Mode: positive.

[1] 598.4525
• [57.0707,0.03] (C4H9+)
• [71.0860,0.02] (C5H11+)
• [73.0291,0.55] (C3H5O2+)
• [87.0445,0.03] (C4H7O2+)
• [89.0603,0.40] (C4H9O2+)
• [103.0393,0.02]
• [130.0862,0.02]
• [133.0860,0.15] (C6H13O3+)
• [598.4516,1.00] (C30H64NO10+ precursor)
Which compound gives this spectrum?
Ion formula probably C30H64NO10+. Estimated probability 0.60. Elutes at 850 s.
Structure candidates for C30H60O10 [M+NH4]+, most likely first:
  CCCCCCCCCCCCCC(=O)OCCOCCOCCOCCOCCOCCOCCOCCO: 16%
  CCCCCCCCCCCCOCCOCCOCCOCCOCCOCCOCCOCCOC(C)=O: 3%
  none of these: 81%

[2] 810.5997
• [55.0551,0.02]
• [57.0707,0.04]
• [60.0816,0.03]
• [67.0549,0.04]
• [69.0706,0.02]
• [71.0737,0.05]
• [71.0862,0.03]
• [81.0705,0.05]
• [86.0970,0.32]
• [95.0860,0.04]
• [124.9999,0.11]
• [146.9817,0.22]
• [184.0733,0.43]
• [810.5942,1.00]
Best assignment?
No annotation. Elutes at 851 s.

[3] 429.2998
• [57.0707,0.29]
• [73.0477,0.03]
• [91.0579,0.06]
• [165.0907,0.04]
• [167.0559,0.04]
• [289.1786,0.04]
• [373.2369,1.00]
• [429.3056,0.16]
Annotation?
Ion formula probably C27H41O4+. Elutes at 862 s.

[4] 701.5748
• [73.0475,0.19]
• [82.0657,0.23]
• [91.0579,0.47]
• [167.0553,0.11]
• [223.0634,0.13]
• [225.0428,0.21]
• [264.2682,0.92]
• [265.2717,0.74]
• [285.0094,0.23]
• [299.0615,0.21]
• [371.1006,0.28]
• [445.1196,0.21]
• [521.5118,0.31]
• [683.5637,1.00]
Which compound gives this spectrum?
The ion is C40H78NO8+. What was isolated is the M+1 isotope of that ion. Elutes at 858 s.

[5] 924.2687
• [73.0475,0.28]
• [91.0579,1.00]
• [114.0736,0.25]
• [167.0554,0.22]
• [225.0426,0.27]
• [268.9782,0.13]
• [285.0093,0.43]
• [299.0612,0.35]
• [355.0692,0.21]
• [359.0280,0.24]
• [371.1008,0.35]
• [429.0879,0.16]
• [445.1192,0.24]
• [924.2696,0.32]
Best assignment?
Reads as siloxane background ion. Estimated probability 0.95. Elutes at 854 s.

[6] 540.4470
• [57.0707,0.29] (C4H9+)
• [60.0816,0.09]
• [69.0705,0.04] (C5H9+)
• [71.0863,0.21] (C5H11+)
• [73.0290,0.04] (C3H5O2+)
• [73.0655,0.04] (C4H9O+)
• [83.0862,0.04] (C6H11+)
• [85.0290,1.00] (C4H5O2+)
• [85.1017,0.13] (C6H13+)
• [89.0602,0.76]
• [91.0577,0.04]
• [133.0859,0.21]
• [327.2012,0.04]
• [523.4204,0.31] (C28H59O8+ (NH3 lost))
Annotation?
[M+NH4]+ of C28H58O8; a weak lead is CCCCCCCCCCCCCCOCCOCCOCCOCCOCCOCCOCCO or something close to it. Estimated probability 0.65. Elutes at 855 s.
Structure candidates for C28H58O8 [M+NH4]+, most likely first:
  CCCCCCCCCCCCCCOCCOCCOCCOCCOCCOCCOCCO: 65%
  none of these: 35%

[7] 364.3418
• [57.0707,0.23] (C4H9+)
• [71.0862,0.20] (C5H11+)
• [85.1017,0.11] (C6H13+)
• [89.0602,0.62]
• [107.0706,0.04] (C4H11O3+)
• [133.0857,0.11]
• [151.0964,0.70] (C6H15O4+)
• [184.0731,0.04]
• [347.3153,1.00]
Best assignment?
Ion C20H46NO4+, likely [M+NH4]+ of C20H42O4; structure open. Class: Organooxygen compounds. Estimated probability 0.96. Elutes at 863 s.
Structure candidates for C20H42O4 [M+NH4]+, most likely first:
  2-[2-(2-tetradecoxyethoxy)ethoxy]ethanol, CCCCCCCCCCCCCCOCCOCCOCCO: 50%
  none of these: 50%

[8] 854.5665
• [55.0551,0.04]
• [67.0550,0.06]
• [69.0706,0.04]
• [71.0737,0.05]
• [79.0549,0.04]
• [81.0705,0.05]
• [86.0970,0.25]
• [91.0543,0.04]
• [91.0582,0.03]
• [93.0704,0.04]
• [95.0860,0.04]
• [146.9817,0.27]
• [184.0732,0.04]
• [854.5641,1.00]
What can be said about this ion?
No confident match or formula. Elutes at 852 s.

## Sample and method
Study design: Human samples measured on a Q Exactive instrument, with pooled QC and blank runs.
Sample metadata: method: Q Exactive; run type: pooled QC
Data set: data grenoble-08-06-2020-blabla
Tags: chu
Repository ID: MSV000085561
